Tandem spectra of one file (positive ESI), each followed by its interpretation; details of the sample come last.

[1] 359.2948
81.0700[26] (C6H9+), 93.0707[17] (C7H9+), 95.0861[44] (C7H11+), 107.0856[47] (C8H11+), 109.1014[48] (C8H13+), 119.0850[16] (C9H11+), 121.1017[44] (C9H13+), 123.1171[14] (C9H15+), 133.1011[39] (C10H13+), 135.1169[100] (C10H15+), 136.1208[12], 147.1172[25] (C11H15+), 149.1317[90] (C11H17+), 151.1119[11] (C10H15O+), 159.1164[13] (C12H15+), 161.1333[17] (C12H17+), 163.1472[43] (C12H19+), 175.1481[10] (C13H19+), 177.1263[11], 177.1648[13] (C13H21+), 189.1629[13] (C14H21+), 195.1381[15] (C12H19O2+), 209.1568[13], 213.1640[10] (C16H21+), 217.1937[10], 249.1825[13], 323.2717[18], 359.2905[20] (C24H39O2+ precursor)
-> Tentatively Lithocholic acid, CC(CCC(=O)O)C1CCC2C3CCC4CC(O)CCC4(C)C3CCC12C (C24H40O3, [M+H-H2O]+). Likely class: Steroids and steroid derivatives. Observed at 421 s.
Structure candidates for C24H40O3 [M+H-H2O]+, most likely first: Lithocholic acid, CC(CCC(=O)O)C1CCC2C3CCC4CC(O)CCC4(C)C3CCC12C, p=0.59 | CC(CCC(=O)O)C1CCC2C3CCC4CCCC(O)C4(C)C3CCC12C, p=0.04 | 7alpha-Hydroxy-5beta-cholan-24-oic Acid, CC(CCC(=O)O)C1CCC2C3C(O)CC4CCCCC4(C)C3CCC12C, p=0.03 | none of these, p=0.34

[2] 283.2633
67.0551[21] (C5H7+), 69.0710[31], 71.0842[9], 79.0543[25] (C6H7+), 81.0699[35] (C6H9+), 83.0503[8], 83.0844[39], 91.0547[11] (C7H7+), 93.0699[47] (C7H9+), 95.0853[100] (C7H11+), 97.0644[46] (C6H9O+), 97.1009[45] (C7H13+), 107.0863[77] (C8H11+), 109.1003[32] (C8H13+), 111.0808[27] (C7H11O+), 111.1163[16] (C8H15+), 121.1017[96] (C9H13+), 125.0953[28] (C8H13O+), 135.1167[87] (C10H15+), 139.1109[20] (C9H15O+), 147.1172[8] (C11H15+), 149.1329[58] (C11H17+), 153.1276[29] (C10H17O+), 163.1484[36], 177.1636[9], 181.1557[9], 191.1793[14], 247.2435[8]
-> Likely formula C18H34O2 ([M+H]+, ion C18H35O2+). Likely class: Fatty Acyls. Observed at 434 s.

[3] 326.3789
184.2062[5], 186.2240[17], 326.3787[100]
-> Composition C22H48N+; not identified further. This scan alone may not settle the call. Observed at 442 s.

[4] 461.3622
81.0712[8], 119.0851[6] (C9H11+), 123.1176[7] (C9H15+), 135.1156[6], 137.0974[6], 149.0963[8] (C10H13O+), 151.0743[7], 159.0830[7], 163.1117[13] (C11H15O+), 165.0914[100] (C10H13O2+), 166.0952[14], 173.1001[5], 177.0893[10], 191.1053[10], 203.1748[5], 205.1243[10], 206.1233[5], 219.1375[8] (C14H19O2+), 443.3527[10] (C29H47O3+ (H2O lost))
-> Likely formula C29H48O4 ([M+H]+, ion C29H49O4+). Likely class: Prenol lipids. Observed at 444 s.
Structure candidates for C29H48O4 [M+H]+, most likely first: 13'-carboxy-alpha-tocopherol, Cc1c(C)c2c(c(C)c1O)CCC(C)(CCCC(C)CCCC(C)CCCC(C)C(=O)O)O2, p=0.30 | Cc1c(O)cc2c(c1C)OC(C)(CCCC(C)C(CCC(C)CCCC(C)C)C(=O)O)CC2, p=0.05 | none of these, p=0.65

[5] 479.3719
81.0707[7] (C6H9+), 95.0839[6], 135.1153[4], 149.0947[9], 151.0766[5], 165.0904[100] (C10H13O2+), 166.0930[16], 177.0899[18], 187.1157[5], 191.1047[7], 203.1073[5] (C13H15O2+), 205.1221[14] (C13H17O2+), 425.3401[5] (C29H45O2+ (3 H2O lost)), 443.3488[8]
-> Likely formula C29H50O5 ([M+H]+, ion C29H51O5+). Likely class: Prenol lipids. This scan alone may not settle the call. Observed at 446 s.
Structure candidates for C29H50O5 [M+H]+, most likely first: Cc1c(C)c2c(c(C)c1O)CCC(C)(CCCC(C)CCCC(C)(O)CCC(O)C(C)(C)O)O2, p=0.24 | Cc1c(C)c2c(c(C)c1O)CCC(C)(CCCC(CO)CCCC(CO)CCCC(C)CO)O2, p=0.08 | CCC(O)C(O)CCC(C)(O)CCCC(C)CCCC1(C)CCc2c(C)c(O)c(C)c(C)c2O1, p=0.06 | none of these, p=0.62

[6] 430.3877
97.1012[4] (C7H13+), 165.0898[23], 166.0955[5], 311.2956[100] (C20H39O2+), 312.2955[29], 430.3882[9] (C25H52NO4+ precursor)
-> Tentative composition C25H52NO4+. This scan alone may not settle the call. Observed at 447 s.

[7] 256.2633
80.9479[4], 88.0767[10] (C4H10NO+), 102.0905[15] (C5H12NO+), 115.9634[7], 116.1067[4] (C6H14NO+), 172.1718[4], 214.2175[5] (C13H28NO+ (C3H6 lost)), 256.2644[100] (C16H34NO+ precursor)
-> Likely formula C16H33NO ([M+H]+, ion C16H34NO+). This scan alone may not settle the call. Observed at 473 s.
Structure candidates for C16H33NO [M+H]+, most likely first: 6-methyl-N-octylheptanamide, CCCCCCCCNC(=O)CCCCC(C)C, p=0.30 | N-(6-methylheptyl)octanamide, CCCCCCCC(=O)NCCCCCC(C)C, p=0.20 | N-(9-methyldecyl)pentanamide, CCCCC(=O)NCCCCCCCCC(C)C, p=0.11 | N-octyloctanamide, CCCCCCCCNC(=O)CCCCCCC, p=0.07 | Palmitamide, CCCCCCCCCCCCCCCC(N)=O, p=0.05 | none of these, p=0.27

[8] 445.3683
83.0855[8] (C6H11+), 95.0856[6] (C7H11+), 149.0953[13] (C10H13O+), 149.1321[4] (C11H17+), 161.0972[4], 163.1090[11], 165.0918[100] (C10H13O2+), 166.0946[9], 173.0977[5], 175.1088[5], 177.0901[14] (C11H13O2+), 189.0913[6] (C12H13O2+), 191.1055[21], 202.1005[4], 203.1067[19] (C13H15O2+), 203.1445[6], 205.1217[30] (C13H17O2+), 217.1202[8], 219.1401[6], 231.1385[15] (C15H19O2+), 427.3585[12] (C29H47O2+ (H2O lost)), 429.3611[5]
-> Composition C29H49O3+; not identified further. Likely class: Prenol lipids. This scan alone may not settle the call. Observed at 500 s.
Structure candidates for C29H48O3 [M+H]+, most likely first: Cc1c(C)c2c(c(C)c1O)CC(=O)C(C)(CCCC(C)CCCC(C)CCCC(C)C)O2, p=0.08 | Cc1c(C)c2c(c(C)c1O)CCC(C)(CCCC(C)CCCC(C)CCCC1(C)CO1)O2 (in silico), p=0.06 | Cc1c(C)c2c(c(C)c1O)CCC(C)(CCCC(C)CCCC(C)CCC1OC1(C)C)O2 (in silico), p=0.03 | none of these, p=0.83

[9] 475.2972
251.0480[100], 307.1090[74] (C16H20O4P+), 308.1118[15], 363.1725[79] (C20H28O4P+), 364.1698[11], 365.1797[4], 419.2317[5], 421.2358[5], 473.3512[10]
-> Likely formula C28H43O4P ([M+H]+, ion C28H44O4P+). Likely class: Organic phosphoric acids and derivatives. Observed at 505 s.
Structure candidates for C28H43O4P [M+H]+, most likely first: bis(2,4-ditert-butylphenyl) hydrogen phosphate, CC(C)(C)c1ccc(OP(=O)(O)Oc2ccc(C(C)(C)C)cc2C(C)(C)C)c(C(C)(C)C)c1, p=0.30 | bis(2,6-ditert-butylphenyl) hydrogen phosphate, CC(C)(C)c1cccc(C(C)(C)C)c1OP(=O)(O)Oc1c(C(C)(C)C)cccc1C(C)(C)C, p=0.07 | CC(C)(C)CC(C)(C)c1ccc(OP(=O)(O)Oc2ccc(C(C)(C)CC(C)(C)C)cc2)cc1, p=0.04 | bis(3,5-ditert-butylphenyl) hydrogen phosphate, CC(C)(C)c1cc(OP(=O)(O)Oc2cc(C(C)(C)C)cc(C(C)(C)C)c2)cc(C(C)(C)C)c1, p=0.03 | none of these, p=0.56

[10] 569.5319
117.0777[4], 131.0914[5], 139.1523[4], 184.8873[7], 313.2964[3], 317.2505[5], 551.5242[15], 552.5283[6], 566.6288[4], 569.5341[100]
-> Reads as inorganic or metal-containing ion. Observed at 507 s.

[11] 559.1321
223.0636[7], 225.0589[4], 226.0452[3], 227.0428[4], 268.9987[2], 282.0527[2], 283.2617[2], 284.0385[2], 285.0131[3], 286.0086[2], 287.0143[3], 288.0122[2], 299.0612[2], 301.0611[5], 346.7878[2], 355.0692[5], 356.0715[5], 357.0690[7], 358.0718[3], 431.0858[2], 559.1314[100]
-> Reads as siloxane background ion. This scan alone may not settle the call. Observed at 510 s.

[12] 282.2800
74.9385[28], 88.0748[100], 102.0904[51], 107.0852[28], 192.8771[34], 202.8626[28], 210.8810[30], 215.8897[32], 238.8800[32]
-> Tentative composition C18H36NO+. This scan alone may not settle the call. Some main peaks are unassigned, so the spectrum may be mixed. Observed at 515 s.

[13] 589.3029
288.1467[6], 299.1419[11] (C20H17N3+•), 301.1557[100] (C17H21N2O3+), 302.1580[17], 310.3109[9], 587.5502[14]
-> [M+H]+ of C33H40N4O6; a weak lead is CCC1=C(C)C(=O)NC1=Cc1[nH]c(Cc2[nH]c(CC3=NC(=O)C(C)=C3CC)c(CCC(=O)O)c2C)c(C)c1CCC(=O)O or something close to it. Likely class: Tetrapyrroles and derivatives. Observed at 548 s.
Structure candidates for C33H40N4O6 [M+H]+, most likely first: CCC1=C(C)C(=Cc2[nH]c(Cc3[nH]c(C=C4NC(=O)C(CC)=C4C)c(C)c3CCC(=O)O)c(CCC(=O)O)c2C)NC1=O, p=0.25 | CCC1=C(C)C(=Cc2[nH]c(Cc3[nH]c(C=C4NC(=O)C(C)=C4CC)c(C)c3CCC(=O)O)c(CCC(=O)O)c2C)NC1=O, p=0.20 | CCC1=C(C)C(=O)N=C1Cc1[nH]c(Cc2[nH]c(CC3=NC(=O)C(C)=C3CC)c(C)c2CCC(=O)O)c(CCC(=O)O)c1C, p=0.06 | CCC1=C(C)C(=O)NC1=Cc1[nH]c(Cc2[nH]c(CC3=NC(=O)C(C)=C3CC)c(CCC(=O)O)c2C)c(C)c1CCC(=O)O, p=0.04 | none of these, p=0.45

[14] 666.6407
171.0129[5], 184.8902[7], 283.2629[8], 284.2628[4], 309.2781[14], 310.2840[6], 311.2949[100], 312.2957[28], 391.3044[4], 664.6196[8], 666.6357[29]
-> Candidate ion formulas, none certain: C42H84NO4+ (46% of fragment height). If C42H84NO4+: assigned ions: 311.2949 C20H39O2+, 309.2781 C20H37O2+, 283.2629 C18H35O2+. Observed at 549 s.

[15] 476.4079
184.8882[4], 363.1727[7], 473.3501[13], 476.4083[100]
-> Composition C28H55NNaO3+; not identified further. Another ion of the same compound would help confirm this. Observed at 554 s.

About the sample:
Organism: Acinonyx jubatus
Instrument: maXis
Health: healthy
Time: day 13 of diet change
Material: feces
Dataset: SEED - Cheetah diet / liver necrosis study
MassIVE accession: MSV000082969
